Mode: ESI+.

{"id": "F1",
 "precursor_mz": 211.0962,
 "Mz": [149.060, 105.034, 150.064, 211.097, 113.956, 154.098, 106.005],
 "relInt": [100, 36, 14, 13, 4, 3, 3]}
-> [M+H]+ of C11H14O4, probably 2-(2-Hydroxyethoxy)ethyl benzoate, O=C(OCCOCCO)c1ccccc1. This scan alone may not settle the call. Retention time: 228 s.
Chance of each structure for C11H14O4 [M+H]+: 76% 2-(2-Hydroxyethoxy)ethyl benzoate, O=C(OCCOCCO)c1ccccc1; 24% none of these
Peak assignments: 105.034: C7H5O+ benzoyl; 149.060: C9H9O2+ (*CCOC(=O)c1ccccc1); 211.097: precursor

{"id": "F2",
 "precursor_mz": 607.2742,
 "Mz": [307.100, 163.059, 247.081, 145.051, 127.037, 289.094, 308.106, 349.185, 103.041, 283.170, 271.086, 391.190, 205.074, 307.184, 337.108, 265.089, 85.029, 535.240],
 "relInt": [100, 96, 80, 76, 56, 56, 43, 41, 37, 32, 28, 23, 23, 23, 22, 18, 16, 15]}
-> Ion C31H43O12+, likely [M+H]+ of C31H42O12; structure open. Retention time: 228 s.
Chance of each structure for C31H42O12 [M+H]+: 11% CC(O)(CC(=O)O)CC(=O)OCC1OC(OC(CCCCc2ccc(O)cc2)CCc2ccc(O)cc2)C(O)C(O)C1O (in silico); 89% none of these
Peak assignments: 85.029: C4H5O2+; 127.037: C6H7O3+; 145.051: C6H9O4+; 163.059: C6H11O5+; 247.081: C10H15O7+; 265.089: C17H13O3+; 283.170: C19H23O2+; 289.094: C12H17O8+; 349.185: C16H29O8+

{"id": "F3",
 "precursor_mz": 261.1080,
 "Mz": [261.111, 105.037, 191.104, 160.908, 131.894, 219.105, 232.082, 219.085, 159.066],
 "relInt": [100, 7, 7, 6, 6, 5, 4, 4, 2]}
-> Ion formula C13H18NaO4+; adduct and structure open. This ion alone may not settle the call. Retention time: 229 s.

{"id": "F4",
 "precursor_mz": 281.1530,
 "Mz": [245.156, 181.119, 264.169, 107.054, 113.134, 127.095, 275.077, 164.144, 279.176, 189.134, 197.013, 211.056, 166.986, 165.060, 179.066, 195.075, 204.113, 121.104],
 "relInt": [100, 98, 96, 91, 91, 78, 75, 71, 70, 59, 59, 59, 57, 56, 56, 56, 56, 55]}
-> Tentative composition C19H21O2+. This scan alone may not settle the call. Some main peaks are unassigned, so the spectrum may be mixed. Retention time: 229 s.

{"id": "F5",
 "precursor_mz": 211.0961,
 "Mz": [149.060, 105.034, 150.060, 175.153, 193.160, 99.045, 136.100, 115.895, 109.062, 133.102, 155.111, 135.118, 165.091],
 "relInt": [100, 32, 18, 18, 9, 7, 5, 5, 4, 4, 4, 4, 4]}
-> Ion C11H15O4+, likely [M+H]+ of C11H14O4; structure open. This scan alone may not settle the call. Retention time: 231 s.
Chance of each structure for C11H14O4 [M+H]+: 22% 2-(2-Hydroxyethoxy)ethyl benzoate, O=C(OCCOCCO)c1ccccc1; 4% 2-(methoxymethoxy)ethyl benzoate, COCOCCOC(=O)c1ccccc1; 74% none of these
Peak assignments: 99.045: C5H7O2+ loss of C6H8O2; 105.034: C7H5O+ loss of C4H10O3; 149.060: C9H9O2+ loss of C2H6O2

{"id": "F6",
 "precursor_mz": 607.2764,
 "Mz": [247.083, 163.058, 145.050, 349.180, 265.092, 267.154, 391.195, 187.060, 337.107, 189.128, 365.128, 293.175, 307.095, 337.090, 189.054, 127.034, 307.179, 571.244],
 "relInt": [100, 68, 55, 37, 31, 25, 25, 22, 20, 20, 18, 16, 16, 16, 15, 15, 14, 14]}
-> Ion C31H43O12+, likely [M+H]+ of C31H42O12; structure open. This scan alone may not settle the call. Retention time: 233 s.
Peak assignments: 145.050: C6H9O4+; 163.058: C6H11O5+; 187.060: C8H11O5+; 189.054: C11H9O3+; 189.128: C13H17O+; 247.083: C10H15O7+; 265.092: C10H17O8+; 293.175: C17H25O4+; 307.095: C19H15O4+; 337.090: C16H17O8+; 349.180: C23H25O3+; 391.195: C18H31O9+

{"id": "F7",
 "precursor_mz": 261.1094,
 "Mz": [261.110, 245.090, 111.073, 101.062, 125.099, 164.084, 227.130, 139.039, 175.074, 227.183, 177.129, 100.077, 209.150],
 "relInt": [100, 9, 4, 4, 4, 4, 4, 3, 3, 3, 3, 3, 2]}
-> Tentative composition C13H18NaO4+. This ion alone may not settle the call. Retention time: 235 s.

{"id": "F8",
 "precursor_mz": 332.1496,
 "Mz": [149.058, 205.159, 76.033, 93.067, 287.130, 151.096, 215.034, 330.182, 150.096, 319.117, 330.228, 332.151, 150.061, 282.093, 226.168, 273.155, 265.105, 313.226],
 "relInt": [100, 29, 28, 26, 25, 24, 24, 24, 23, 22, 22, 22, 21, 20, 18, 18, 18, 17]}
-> Ion formula C18H22NO5+; adduct and structure open. This scan alone may not settle the call. Retention time: 236 s.

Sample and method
Species: Homo sapiens
Mass spectrometer: maXis
Preparation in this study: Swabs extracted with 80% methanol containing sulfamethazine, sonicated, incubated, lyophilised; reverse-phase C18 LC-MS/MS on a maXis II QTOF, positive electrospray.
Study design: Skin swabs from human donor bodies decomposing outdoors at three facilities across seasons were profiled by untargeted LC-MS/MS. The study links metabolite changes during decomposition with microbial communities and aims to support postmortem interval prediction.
Treatment: decomposition of donor body outdoors
Clinical group: deceased
Method: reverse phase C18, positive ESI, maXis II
Extract: 80% methanol
Material: skin swab
Title: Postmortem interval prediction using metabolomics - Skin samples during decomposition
